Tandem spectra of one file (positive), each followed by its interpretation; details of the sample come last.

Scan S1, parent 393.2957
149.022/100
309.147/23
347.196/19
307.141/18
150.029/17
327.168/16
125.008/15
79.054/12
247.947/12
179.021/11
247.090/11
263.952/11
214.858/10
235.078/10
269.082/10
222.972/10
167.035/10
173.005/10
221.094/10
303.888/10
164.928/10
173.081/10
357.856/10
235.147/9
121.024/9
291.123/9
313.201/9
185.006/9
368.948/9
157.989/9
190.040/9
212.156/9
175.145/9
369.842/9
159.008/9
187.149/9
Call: By mass alone: 150.029 C6H4N3O2+, 79.054 C6H7+. Formula: undetermined. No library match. It comes off at 1.4 min.

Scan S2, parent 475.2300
249.110/100 [C12H18NaO4+]
250.118/23
473.301/14
145.102/9
242.934/9
420.388/9
332.947/9
335.197/9 [C21H28NaO2+]
159.010/9
319.996/8
288.146/8
272.875/8
249.078/8
253.043/8
268.958/8
275.159/7
295.204/7
349.311/7
206.916/7
207.072/7
149.049/7
168.963/7
232.906/7
285.087/7
162.993/7
188.976/7
203.031/7 [C9H8NaO4+]
304.186/7
458.080/7
417.308/6
211.060/6 [C10H11O5+]
318.791/6
216.873/6
328.973/6
341.230/6
357.198/6
Call: Best ion formula, uncertain: C24H36NaO8+. Estimated probability 0.79. It comes off at 5.8 min.

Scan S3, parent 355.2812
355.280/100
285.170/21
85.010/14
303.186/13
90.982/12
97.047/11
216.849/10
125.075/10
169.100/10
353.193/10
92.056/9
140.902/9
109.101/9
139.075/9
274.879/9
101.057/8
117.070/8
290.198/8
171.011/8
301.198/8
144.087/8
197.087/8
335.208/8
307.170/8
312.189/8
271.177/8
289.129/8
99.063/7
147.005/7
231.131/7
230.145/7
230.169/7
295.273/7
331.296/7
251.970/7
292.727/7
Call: By mass alone: 117.070 C9H9+, 109.101 C8H13+. Formula: undetermined. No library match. It comes off at 7.8 min.

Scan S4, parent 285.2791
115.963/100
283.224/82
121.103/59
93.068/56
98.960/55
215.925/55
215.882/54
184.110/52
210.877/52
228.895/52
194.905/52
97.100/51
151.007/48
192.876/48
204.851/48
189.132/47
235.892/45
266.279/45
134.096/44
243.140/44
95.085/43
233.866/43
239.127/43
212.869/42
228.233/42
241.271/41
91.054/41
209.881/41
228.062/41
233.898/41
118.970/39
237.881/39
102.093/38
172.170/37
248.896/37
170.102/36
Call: Best ion formula, uncertain: C18H37O2+. Some main peaks are unassigned, so the spectrum may be mixed. It comes off at 8.7 min.

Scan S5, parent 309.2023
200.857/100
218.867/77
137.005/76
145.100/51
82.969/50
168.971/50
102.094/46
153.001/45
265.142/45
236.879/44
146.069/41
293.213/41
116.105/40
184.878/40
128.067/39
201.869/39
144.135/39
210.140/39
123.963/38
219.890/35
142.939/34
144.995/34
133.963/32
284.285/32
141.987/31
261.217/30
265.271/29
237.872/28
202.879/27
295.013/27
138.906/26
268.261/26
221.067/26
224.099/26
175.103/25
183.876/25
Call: Formula: undetermined. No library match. It comes off at 9.6 min.

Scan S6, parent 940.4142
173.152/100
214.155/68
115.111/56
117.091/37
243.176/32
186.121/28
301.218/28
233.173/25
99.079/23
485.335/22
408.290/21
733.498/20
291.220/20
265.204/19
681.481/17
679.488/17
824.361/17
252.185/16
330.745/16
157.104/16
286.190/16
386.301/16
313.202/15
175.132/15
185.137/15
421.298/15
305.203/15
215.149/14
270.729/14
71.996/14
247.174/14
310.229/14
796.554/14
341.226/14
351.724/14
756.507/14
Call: By mass alone: 117.091 C6H13O2+. Formula: undetermined. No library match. It comes off at 11.3 min.

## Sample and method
Instrument: maXis
Run details: method: maXis, positive mode; run type: standard; dose: 10nM; material: 137 standards mixture
Dataset: 137 Standards maXis No Background Positive
